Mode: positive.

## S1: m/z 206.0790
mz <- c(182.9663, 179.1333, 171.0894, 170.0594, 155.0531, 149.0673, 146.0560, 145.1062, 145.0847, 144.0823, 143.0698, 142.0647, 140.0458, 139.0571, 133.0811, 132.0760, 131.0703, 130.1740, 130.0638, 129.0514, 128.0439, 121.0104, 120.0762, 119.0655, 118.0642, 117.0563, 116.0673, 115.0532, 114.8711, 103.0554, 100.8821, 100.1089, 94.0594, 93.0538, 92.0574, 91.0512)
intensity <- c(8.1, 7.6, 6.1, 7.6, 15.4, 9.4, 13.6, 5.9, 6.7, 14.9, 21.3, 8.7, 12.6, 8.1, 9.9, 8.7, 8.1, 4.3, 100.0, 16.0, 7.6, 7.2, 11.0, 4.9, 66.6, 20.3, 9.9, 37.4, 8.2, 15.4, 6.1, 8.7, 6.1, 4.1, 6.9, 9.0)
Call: Likely Indolelactic acid, O=C(O)C(O)Cc1c[nH]c2ccccc12 (C11H11NO3, [M+H]+). Likely class: Indoles and derivatives. This scan alone may not settle the call. Elutes at 4.0 min.
Peaks:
- 170.0594 = C11H8NO+ loss of 2 H2O
- 142.0647 = C10H8N+ loss of CH2O2 + H2O
- 140.0458 = C7H8O3+•
- 130.0638 = C9H8N+ indolylmethyl (quinolinium)
- 118.0642 = C8H8N+ (piece *c1c[nH]c2ccccc12)
- 117.0563 = C8H7N+•
- 115.0532 = C9H7+ loss of C2H5NO3
Candidates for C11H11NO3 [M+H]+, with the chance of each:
- Indolelactic acid, O=C(O)C(O)Cc1c[nH]c2ccccc12 0.84
- other 0.16

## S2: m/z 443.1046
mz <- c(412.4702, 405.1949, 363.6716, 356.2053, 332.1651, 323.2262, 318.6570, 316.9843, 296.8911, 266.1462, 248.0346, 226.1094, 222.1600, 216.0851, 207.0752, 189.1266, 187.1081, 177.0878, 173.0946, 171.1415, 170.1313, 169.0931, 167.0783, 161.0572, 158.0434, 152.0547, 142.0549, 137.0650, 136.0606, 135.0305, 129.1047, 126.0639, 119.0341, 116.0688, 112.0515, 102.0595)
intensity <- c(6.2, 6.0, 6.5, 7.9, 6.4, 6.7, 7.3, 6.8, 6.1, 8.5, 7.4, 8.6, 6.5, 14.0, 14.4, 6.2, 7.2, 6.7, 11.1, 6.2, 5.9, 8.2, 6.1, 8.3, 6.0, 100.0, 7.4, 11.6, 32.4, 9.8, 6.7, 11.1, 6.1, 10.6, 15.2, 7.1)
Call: No confident formula. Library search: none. Elutes at 3.2 min.

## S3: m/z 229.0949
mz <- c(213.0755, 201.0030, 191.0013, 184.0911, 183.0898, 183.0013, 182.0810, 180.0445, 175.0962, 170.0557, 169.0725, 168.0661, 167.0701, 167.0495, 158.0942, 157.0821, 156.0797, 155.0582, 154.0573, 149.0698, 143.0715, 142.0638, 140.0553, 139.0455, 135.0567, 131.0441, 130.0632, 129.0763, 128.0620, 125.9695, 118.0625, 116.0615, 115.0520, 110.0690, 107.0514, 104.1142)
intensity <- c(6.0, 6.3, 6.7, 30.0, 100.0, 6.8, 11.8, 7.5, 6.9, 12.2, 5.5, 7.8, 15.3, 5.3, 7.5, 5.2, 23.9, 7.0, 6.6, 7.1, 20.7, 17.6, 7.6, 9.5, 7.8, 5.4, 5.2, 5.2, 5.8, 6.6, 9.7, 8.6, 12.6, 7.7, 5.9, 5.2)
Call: Ion C13H13N2O2+, likely [M+H]+ of C13H12N2O2; structure open. This scan alone may not settle the call. Elutes at 3.5 min.
Peaks:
- 183.0898 = C12H11N2+ loss of CH2O2
- 167.0495 = C12H7O+ loss of CH6N2O
- 156.0797 = C11H10N+ loss of C2H3NO2
- 149.0698 = C8H9N2O+ loss of C5H4O
- 143.0715 = C10H9N+•
- 142.0638 = C10H8N+ loss of C3H5NO2
Candidates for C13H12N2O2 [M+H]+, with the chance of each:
- 1,4,5,10-tetrahydrophenazine-1-carboxylic acid, O=C(O)C1C=CCC2=C1Nc1ccccc1N2 0.07
- CC1=NC(C(=O)O)Cc2c1[nH]c1ccccc21 0.04
- 1,4,10,10a-tetrahydrophenazine-1-carboxylic acid, O=C(O)C1C=CCC2=Nc3ccccc3NC21 0.03
- other 0.86

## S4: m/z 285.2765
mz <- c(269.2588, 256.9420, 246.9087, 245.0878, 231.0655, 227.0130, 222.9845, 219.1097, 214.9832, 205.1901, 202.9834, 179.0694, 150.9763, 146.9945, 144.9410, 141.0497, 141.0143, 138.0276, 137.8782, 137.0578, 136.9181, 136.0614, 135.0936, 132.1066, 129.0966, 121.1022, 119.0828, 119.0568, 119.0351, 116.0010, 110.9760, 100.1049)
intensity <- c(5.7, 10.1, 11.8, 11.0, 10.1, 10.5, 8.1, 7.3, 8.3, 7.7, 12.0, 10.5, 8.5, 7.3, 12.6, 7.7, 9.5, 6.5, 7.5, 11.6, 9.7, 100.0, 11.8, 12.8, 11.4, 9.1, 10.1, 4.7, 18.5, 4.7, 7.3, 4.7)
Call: Best ion formula, uncertain: C18H37O2+. Some main peaks are unassigned, so the spectrum may be mixed. Elutes at 3.1 min.

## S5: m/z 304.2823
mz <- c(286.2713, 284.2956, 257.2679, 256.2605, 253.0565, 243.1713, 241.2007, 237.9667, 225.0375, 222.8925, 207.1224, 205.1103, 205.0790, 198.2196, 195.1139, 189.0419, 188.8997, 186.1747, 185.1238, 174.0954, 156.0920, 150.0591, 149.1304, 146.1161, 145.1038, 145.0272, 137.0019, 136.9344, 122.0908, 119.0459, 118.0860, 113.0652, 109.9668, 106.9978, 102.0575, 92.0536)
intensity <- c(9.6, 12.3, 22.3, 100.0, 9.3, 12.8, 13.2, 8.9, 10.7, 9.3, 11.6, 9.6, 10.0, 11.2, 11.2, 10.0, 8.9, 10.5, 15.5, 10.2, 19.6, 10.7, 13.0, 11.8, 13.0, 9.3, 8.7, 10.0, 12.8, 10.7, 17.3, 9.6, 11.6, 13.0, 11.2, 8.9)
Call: The ion is C17H38NO3+. This scan alone may not settle the call. Some main peaks are unassigned, so the spectrum may be mixed. Elutes at 5.5 min.

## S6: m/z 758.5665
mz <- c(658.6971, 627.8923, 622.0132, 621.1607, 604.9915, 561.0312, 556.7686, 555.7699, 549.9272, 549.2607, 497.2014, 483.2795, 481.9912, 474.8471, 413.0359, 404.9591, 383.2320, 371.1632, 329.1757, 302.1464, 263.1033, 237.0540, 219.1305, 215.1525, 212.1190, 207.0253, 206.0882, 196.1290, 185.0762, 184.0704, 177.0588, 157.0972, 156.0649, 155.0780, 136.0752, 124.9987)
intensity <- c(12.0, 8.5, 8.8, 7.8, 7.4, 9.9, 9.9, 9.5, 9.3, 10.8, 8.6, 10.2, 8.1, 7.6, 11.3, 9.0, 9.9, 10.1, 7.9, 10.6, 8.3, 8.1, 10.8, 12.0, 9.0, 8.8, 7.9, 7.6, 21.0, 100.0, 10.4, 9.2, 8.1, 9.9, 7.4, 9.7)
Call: The ion is C42H81NO8P+. Elutes at 5.0 min.

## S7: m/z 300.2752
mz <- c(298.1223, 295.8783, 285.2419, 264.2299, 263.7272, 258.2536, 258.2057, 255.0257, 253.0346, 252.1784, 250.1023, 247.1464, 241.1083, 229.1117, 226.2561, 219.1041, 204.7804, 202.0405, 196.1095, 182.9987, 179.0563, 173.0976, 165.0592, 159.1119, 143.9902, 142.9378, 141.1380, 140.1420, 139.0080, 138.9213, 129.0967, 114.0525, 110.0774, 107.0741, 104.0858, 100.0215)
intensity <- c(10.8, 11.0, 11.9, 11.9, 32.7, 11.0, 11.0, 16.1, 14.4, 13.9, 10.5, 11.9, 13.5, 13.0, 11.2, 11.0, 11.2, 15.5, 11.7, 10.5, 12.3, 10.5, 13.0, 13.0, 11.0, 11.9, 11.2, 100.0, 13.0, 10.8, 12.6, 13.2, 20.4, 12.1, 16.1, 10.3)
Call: Fragments with one fitting formula: 141.1380 C8H17N2+. No confident formula. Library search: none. Elutes at 4.8 min.

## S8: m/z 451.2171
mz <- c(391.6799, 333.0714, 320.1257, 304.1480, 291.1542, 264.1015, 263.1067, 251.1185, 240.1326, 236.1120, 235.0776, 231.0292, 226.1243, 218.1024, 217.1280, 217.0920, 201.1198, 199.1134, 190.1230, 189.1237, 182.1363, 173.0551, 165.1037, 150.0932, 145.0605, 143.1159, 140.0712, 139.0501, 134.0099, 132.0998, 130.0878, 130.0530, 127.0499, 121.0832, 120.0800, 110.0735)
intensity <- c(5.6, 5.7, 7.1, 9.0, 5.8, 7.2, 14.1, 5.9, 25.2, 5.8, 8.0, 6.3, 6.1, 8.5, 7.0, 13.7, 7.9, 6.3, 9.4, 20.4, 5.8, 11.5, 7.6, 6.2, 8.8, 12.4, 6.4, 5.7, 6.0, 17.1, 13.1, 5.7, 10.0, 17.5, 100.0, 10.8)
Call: Best ion formula, uncertain: C21H31N4O7+. Elutes at 4.0 min.
Peaks:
- 320.1257 = C20H18NO3+ loss of CH13N3O4
- 304.1480 = C12H22N3O6+ loss of C9H9NO
- 291.1542 = C12H23N2O6+ loss of C9H8N2O
- 263.1067 = C18H15O2+ loss of C3H16N4O5
- 240.1326 = C11H18N3O3+
- 236.1120 = C9H18NO6+
- 218.1024 = C9H16NO5+
- 217.1280 = C8H17N4O3+
- 217.0920 = C7H13N4O4+
- 190.1230 = C12H16NO+
- 189.1237 = C8H17N2O3+
- 173.0551 = C6H9N2O4+
- 145.0605 = C5H9N2O3+
- 140.0712 = C7H10NO2+
- 139.0501 = C6H7N2O2+
- 127.0499 = C5H7N2O2+
- 120.0800 = C8H10N+

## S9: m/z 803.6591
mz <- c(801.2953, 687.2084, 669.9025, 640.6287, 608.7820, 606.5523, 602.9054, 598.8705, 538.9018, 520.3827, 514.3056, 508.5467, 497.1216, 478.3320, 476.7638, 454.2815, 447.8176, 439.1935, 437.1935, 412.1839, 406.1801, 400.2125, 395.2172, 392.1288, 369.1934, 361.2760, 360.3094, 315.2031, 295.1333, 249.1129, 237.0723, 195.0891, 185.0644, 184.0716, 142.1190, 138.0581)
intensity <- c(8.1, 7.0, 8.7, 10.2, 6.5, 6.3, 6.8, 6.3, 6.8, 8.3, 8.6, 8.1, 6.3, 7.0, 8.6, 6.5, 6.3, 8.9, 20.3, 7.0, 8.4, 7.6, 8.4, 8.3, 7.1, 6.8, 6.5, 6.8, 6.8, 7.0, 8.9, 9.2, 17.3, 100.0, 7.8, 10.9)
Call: Best ion formula, uncertain: C45H92N2O7P+. Elutes at 5.5 min.
Peaks:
- 606.5523 = C35H77NO4P+ loss of C10H15NO3
- 508.5467 = C34H70NO+
- 360.3094 = C20H42NO4+
- 315.2031 = C12H32N2O5P+
- 195.0891 = C6H16N2O3P+

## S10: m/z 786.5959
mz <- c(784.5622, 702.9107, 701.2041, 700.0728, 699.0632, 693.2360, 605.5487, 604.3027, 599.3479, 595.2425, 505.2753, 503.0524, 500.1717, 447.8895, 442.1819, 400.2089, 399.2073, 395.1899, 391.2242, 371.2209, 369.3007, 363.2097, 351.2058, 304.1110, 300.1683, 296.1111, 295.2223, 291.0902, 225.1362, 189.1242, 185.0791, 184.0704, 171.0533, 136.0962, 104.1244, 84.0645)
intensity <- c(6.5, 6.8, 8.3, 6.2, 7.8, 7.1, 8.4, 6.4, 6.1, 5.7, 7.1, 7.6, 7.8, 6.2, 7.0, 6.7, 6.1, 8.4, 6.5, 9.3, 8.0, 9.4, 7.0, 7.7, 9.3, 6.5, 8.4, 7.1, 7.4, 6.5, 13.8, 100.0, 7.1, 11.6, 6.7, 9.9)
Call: Best ion formula, uncertain: C44H85NO8P+. Elutes at 5.2 min.

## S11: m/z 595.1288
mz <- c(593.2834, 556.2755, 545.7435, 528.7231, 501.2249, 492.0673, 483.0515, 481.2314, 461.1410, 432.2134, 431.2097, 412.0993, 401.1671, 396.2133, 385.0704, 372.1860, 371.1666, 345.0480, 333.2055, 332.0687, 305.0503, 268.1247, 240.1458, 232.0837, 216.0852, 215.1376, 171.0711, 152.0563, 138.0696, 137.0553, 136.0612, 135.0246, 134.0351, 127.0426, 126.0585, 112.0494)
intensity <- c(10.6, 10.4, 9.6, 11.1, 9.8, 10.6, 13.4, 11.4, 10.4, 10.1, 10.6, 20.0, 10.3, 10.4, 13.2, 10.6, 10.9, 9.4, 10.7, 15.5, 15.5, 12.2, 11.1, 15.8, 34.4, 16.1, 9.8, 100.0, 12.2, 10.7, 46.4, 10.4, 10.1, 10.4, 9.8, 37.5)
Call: Best ion formula, uncertain: C20H25N10O8P2+. Elutes at 3.3 min.
Peaks:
- 492.0673 = C16H16N9O6P2+ loss of C4H9NO2
- 396.2133 = C18H24N10O+•
- 372.1860 = C16H22N9O2+
- 152.0563 = C5H6N5O+
- 136.0612 = C5H6N5+
- 112.0494 = C4H6N3O+

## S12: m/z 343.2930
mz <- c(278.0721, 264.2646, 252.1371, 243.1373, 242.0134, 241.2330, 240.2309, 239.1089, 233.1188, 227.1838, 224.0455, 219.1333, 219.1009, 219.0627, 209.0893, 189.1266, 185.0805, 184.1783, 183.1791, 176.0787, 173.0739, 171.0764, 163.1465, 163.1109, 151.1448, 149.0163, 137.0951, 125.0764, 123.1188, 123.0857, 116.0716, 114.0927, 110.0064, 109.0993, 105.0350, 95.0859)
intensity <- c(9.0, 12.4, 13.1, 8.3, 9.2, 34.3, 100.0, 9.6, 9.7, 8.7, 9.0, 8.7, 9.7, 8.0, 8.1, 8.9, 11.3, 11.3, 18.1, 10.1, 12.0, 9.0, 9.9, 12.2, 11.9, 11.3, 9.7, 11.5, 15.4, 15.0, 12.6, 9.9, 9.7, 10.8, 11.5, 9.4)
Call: Best ion formula, uncertain: C19H39N2O3+. Some main peaks are unassigned, so the spectrum may be mixed. Elutes at 5.6 min.

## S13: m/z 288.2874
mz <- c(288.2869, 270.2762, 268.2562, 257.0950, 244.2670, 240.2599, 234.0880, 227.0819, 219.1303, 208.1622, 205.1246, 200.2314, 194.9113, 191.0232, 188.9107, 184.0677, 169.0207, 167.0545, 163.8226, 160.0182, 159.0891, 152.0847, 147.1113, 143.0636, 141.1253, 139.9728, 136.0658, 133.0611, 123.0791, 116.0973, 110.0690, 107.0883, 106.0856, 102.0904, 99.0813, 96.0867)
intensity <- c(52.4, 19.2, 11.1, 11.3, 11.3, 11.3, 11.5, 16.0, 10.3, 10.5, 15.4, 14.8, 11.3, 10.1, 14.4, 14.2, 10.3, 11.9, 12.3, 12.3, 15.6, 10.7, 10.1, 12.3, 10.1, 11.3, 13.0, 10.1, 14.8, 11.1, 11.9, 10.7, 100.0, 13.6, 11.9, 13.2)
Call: The ion is C17H38NO2+. Some main peaks are unassigned, so the spectrum may be mixed. Elutes at 5.5 min.

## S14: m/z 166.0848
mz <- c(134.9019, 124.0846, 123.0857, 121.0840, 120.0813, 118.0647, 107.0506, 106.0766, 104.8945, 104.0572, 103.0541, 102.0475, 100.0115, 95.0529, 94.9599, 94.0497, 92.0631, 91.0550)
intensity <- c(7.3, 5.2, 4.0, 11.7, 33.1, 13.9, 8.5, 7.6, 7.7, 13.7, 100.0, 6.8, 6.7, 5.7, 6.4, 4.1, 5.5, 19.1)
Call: Ion C9H12NO2+, likely [M+H]+ of C9H11NO2; structure open. This scan alone may not settle the call. Elutes at 1.0 min.
Peaks:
- 120.0813 = C8H10N+ loss of CH2O2
- 118.0647 = C8H8N+ loss of CH4O2
- 103.0541 = C8H7+ loss of CH5NO2
- 91.0550 = C7H7+ loss of C2H5NO2
Candidates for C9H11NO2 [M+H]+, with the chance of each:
- Atrolactamide, CC(O)(C(N)=O)c1ccccc1 0.22
- Phenylalanine, NC(Cc1ccccc1)C(=O)O 0.05
- other 0.73

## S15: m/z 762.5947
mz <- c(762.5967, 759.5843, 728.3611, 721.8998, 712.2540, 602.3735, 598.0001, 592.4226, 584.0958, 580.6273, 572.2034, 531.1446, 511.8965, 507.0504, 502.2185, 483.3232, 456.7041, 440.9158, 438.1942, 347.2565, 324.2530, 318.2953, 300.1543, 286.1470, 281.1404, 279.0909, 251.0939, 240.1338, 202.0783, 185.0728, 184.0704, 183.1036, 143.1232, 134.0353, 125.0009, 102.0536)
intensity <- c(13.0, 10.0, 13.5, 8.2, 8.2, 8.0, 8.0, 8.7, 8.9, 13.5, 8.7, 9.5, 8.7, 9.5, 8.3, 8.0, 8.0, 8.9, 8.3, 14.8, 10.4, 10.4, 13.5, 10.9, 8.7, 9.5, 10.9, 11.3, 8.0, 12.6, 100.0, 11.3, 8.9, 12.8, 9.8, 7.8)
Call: Best ion formula, uncertain: C42H85NO8P+. Elutes at 5.5 min.

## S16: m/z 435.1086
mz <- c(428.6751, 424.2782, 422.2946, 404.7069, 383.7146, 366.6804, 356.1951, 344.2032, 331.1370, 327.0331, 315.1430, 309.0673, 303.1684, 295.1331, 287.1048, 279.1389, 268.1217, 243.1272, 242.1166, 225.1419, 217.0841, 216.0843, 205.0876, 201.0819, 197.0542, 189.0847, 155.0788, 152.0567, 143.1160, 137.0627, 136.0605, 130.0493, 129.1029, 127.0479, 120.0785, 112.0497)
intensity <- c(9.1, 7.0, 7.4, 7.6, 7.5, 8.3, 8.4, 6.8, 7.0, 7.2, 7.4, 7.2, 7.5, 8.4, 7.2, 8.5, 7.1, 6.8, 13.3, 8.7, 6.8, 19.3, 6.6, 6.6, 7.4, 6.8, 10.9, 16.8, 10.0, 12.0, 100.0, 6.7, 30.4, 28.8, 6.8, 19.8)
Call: Fragments with one fitting formula: 130.0493 C5H8NO3+, 129.1029 C6H13N2O+. No confident formula. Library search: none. Elutes at 3.3 min.

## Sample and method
Organism or sample type: Homo sapiens
MS platform: maXis
Study design: Sputum from cystic fibrosis patients was cultured at different pH values (5 to 8.5) to see how pH changes the sputum metabolome. Each patient sample is compared across the pH series, with uncultured sputum and a control series (Con) also included.
Dose: pH 6.5
Clinical group: cystic fibrosis
Treatment: culture in medium at set pH
Material: cystic fibrosis sputum
Project: WinCF pH Experiment Dec 2015
Tags: Cystic Fibrosis
MassIVE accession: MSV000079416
